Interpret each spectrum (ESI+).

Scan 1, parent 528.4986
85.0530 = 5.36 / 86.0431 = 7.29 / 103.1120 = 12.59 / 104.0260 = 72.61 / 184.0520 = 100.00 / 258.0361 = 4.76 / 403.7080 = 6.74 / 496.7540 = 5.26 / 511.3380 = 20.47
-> Ion formula probably C32H66NO4+. Retention 2575 s.

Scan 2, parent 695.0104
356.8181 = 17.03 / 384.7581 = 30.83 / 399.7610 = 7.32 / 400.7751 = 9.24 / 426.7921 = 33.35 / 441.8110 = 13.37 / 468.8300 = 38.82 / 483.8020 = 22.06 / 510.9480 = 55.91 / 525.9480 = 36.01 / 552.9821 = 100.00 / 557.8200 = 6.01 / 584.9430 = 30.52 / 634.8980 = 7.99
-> Likely inorganic or metal-containing ion. (p = 0.65). Retention 2575 s.

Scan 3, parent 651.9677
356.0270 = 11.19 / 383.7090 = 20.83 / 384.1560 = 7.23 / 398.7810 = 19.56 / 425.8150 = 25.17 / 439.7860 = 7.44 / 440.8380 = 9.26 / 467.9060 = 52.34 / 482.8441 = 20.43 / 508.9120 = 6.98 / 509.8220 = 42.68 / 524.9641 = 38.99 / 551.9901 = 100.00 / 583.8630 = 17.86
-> Likely inorganic or metal-containing ion. (p = 0.65). Retention 2575 s.

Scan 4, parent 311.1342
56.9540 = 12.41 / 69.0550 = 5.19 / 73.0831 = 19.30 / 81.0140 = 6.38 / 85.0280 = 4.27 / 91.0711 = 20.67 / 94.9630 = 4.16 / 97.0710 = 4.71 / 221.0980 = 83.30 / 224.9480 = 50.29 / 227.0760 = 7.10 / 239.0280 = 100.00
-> Likely siloxane background ion. A better scan would help confirm this. (p = 0.93). Retention 2575 s.

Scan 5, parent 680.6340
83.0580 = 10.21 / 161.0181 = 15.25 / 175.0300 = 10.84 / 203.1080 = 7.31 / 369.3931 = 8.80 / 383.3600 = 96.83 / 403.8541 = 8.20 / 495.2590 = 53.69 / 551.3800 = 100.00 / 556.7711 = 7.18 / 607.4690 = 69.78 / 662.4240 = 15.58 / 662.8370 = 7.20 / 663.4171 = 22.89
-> Ion formula probably C46H82NO2+. Some main peaks are unassigned, so the spectrum may be mixed. Retention 2575 s.

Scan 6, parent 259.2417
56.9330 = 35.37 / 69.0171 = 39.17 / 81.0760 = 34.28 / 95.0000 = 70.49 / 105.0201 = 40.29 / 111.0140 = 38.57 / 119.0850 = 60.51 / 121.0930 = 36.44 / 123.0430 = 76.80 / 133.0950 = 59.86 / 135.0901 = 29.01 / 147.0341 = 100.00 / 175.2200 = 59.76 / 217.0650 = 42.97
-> Unknown. Retention 2576 s.

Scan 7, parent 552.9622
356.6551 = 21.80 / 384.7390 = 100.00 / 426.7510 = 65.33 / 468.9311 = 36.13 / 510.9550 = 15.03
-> Likely inorganic or metal-containing ion. (p = 0.65). Retention 2576 s.

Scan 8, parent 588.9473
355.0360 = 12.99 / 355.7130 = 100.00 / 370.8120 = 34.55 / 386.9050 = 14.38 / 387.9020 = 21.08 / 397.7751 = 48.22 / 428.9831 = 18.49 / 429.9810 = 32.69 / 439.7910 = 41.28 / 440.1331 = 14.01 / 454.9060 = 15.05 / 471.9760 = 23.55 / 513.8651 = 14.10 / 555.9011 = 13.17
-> Likely inorganic or metal-containing ion. (p = 0.65). Retention 2576 s.

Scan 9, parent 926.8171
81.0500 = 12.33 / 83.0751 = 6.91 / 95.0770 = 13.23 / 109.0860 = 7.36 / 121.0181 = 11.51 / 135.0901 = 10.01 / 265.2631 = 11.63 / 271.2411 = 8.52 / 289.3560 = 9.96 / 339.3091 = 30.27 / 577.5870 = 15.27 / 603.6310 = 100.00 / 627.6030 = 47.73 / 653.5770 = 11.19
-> Ion formula C59H108NO6+; adduct and structure open. Retention 2576 s.

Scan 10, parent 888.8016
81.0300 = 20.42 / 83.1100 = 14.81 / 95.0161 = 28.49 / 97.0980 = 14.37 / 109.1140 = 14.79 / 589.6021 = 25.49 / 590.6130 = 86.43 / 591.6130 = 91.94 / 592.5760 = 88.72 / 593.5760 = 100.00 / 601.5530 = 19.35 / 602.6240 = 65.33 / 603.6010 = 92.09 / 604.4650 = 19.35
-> Ion formula probably C56H106NO6+. Retention 2576 s.

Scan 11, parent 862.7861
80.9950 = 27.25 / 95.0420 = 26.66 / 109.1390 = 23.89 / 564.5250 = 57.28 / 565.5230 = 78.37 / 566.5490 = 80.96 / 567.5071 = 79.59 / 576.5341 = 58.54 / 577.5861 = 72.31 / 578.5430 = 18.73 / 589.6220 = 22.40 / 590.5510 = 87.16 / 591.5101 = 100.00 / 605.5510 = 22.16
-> Ion formula probably C54H104NO6+. Retention 2576 s.

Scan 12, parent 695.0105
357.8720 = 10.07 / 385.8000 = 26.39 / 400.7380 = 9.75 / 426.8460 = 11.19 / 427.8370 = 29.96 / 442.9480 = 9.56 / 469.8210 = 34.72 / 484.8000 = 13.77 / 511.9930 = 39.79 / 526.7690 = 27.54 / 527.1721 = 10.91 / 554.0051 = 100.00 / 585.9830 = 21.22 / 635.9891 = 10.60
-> Likely inorganic or metal-containing ion. (p = 0.65). Retention 2576 s.

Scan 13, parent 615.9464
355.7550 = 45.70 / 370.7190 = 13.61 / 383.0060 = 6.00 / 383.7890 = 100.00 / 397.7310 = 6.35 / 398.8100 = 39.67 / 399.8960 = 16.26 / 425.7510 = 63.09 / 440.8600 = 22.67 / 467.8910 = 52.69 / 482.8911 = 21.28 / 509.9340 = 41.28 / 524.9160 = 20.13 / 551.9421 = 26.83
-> Likely inorganic or metal-containing ion. (p = 0.65). Retention 2577 s.

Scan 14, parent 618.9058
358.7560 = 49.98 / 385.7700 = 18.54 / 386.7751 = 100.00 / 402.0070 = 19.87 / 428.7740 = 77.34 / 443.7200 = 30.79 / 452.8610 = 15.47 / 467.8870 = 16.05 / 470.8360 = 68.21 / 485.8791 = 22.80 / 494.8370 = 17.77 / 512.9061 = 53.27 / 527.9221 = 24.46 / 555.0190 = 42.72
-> Likely inorganic or metal-containing ion. (p = 0.65). Retention 2577 s.

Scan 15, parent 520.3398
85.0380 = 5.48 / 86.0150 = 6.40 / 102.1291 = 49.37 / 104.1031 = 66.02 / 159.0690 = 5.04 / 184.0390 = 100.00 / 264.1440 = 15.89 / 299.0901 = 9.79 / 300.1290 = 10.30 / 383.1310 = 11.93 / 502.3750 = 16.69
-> A weak lead: LPC 18:2, C26H50NO7P, [M+H]+. Retention 2577 s.

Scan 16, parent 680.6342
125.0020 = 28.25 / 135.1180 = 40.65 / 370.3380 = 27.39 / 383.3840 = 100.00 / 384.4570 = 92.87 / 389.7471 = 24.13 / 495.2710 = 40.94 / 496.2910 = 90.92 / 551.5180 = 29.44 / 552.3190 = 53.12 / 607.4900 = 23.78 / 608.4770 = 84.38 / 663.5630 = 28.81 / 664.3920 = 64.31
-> Ion formula probably C46H82NO2+. Some main peaks are unassigned, so the spectrum may be mixed. Retention 2577 s.

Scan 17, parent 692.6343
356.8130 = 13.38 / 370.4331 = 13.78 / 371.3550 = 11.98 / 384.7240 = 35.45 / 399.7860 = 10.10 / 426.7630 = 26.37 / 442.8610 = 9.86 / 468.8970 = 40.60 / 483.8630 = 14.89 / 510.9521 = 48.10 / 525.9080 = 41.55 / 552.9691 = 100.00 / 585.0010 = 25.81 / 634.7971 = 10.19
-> Ion formula probably C47H82NO2+. Some main peaks are unassigned, so the spectrum may be mixed. Retention 2577 s.

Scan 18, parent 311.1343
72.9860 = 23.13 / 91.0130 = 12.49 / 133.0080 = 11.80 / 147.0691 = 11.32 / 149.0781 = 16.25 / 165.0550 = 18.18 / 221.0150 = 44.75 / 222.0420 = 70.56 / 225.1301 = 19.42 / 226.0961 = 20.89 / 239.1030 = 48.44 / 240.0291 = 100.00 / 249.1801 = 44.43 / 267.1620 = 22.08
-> Likely siloxane background ion. A better scan would help confirm this. (p = 0.93). Retention 2577 s.

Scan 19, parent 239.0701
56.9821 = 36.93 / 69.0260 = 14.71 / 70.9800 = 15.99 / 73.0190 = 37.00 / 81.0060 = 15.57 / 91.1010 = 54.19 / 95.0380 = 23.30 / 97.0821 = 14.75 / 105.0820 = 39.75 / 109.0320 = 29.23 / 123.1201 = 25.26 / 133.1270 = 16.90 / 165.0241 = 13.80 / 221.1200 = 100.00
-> No annotation. Retention 2577 s.

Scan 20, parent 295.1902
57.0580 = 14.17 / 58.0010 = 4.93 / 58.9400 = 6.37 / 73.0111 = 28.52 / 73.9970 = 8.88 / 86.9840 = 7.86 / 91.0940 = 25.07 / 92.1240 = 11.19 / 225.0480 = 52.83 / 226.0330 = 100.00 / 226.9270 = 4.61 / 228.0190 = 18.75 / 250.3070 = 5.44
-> Likely siloxane background ion. A better scan would help confirm this. (p = 0.93). Retention 2577 s.

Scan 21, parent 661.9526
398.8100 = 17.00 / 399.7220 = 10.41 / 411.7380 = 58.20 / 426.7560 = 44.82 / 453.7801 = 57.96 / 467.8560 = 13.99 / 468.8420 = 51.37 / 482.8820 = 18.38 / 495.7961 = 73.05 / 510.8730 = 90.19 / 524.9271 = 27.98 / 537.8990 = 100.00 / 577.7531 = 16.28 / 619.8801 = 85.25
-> Likely inorganic or metal-containing ion. (p = 0.65). Retention 2578 s.

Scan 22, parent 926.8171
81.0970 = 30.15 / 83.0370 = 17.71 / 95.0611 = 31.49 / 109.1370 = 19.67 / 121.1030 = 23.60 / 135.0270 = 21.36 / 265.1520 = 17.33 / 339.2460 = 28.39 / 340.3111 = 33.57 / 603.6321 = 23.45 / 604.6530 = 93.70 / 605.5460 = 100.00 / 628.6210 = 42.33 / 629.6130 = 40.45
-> Ion formula C59H108NO6+; adduct and structure open. Retention 2578 s.

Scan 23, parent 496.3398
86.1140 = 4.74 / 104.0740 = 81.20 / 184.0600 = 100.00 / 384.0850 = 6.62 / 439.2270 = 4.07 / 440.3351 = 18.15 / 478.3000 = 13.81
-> Ion formula probably C24H51NO7P+. (p = 0.71). Retention 2578 s.
Assigned peaks: m/z 184.0600 C8H10NO4+

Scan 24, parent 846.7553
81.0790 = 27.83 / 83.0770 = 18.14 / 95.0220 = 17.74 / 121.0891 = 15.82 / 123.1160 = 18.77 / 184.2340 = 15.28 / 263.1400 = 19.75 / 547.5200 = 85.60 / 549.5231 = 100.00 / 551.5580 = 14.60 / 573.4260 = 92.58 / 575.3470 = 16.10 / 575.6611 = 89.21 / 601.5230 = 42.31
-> Ion formula probably C53H100NO6+. Retention 2578 s.

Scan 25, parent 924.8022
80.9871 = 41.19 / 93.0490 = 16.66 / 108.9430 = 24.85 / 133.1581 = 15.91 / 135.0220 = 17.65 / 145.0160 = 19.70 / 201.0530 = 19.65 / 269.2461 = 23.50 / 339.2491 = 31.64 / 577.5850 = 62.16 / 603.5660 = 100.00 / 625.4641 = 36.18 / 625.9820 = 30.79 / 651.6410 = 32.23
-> Ion formula probably C59H106NO6+. Retention 2578 s.

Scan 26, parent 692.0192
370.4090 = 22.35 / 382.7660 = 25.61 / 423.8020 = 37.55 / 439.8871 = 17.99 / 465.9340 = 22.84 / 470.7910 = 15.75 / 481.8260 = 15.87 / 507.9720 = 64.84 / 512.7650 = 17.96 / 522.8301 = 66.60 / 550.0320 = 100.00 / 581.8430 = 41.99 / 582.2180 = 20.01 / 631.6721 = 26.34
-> Likely inorganic or metal-containing ion. (p = 0.65). Retention 2578 s.

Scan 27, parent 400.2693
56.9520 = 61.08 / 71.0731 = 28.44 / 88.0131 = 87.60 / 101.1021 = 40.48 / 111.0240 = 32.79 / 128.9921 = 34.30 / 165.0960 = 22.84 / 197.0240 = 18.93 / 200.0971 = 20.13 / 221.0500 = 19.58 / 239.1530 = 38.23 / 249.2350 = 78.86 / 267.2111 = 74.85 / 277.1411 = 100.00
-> Ion formula probably C21H38NO6+. Some main peaks are unassigned, so the spectrum may be mixed. Retention 2578 s.

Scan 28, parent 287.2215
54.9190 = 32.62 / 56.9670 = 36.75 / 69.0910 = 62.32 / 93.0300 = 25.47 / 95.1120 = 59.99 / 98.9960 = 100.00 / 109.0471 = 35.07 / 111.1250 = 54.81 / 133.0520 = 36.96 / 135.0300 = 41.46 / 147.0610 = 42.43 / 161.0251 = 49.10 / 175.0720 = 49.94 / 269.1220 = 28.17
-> Unknown. Retention 2578 s.

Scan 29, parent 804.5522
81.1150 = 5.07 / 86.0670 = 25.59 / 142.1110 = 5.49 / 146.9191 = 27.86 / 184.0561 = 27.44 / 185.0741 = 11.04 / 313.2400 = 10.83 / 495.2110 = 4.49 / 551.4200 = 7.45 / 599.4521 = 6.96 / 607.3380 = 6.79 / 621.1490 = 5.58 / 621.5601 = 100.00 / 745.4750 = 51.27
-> Ion formula probably C44H80NNaO8P+. (p = 0.57). Retention 2579 s.
Assigned peaks: m/z 745.4750 C41H71NaO8P+; m/z 621.5601 C43H73O2+; m/z 495.2110 C23H37NaO8P+; m/z 313.2400 C21H31NO+•

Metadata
Sample origin: Homo sapiens
Instrument: Orbitrap Eclipse
Preparation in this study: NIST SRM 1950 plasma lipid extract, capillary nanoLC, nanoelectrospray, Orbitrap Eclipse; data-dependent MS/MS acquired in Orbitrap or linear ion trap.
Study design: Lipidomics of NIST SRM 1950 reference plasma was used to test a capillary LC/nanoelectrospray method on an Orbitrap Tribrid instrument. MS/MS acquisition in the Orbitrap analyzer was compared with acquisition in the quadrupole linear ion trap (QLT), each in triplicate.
Method: MS/MS in quadrupole linear ion trap
Material: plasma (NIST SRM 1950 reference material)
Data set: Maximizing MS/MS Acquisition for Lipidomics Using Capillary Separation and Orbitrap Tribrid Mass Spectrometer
Keywords: lipidomics, nanoLC, tribrid instrument
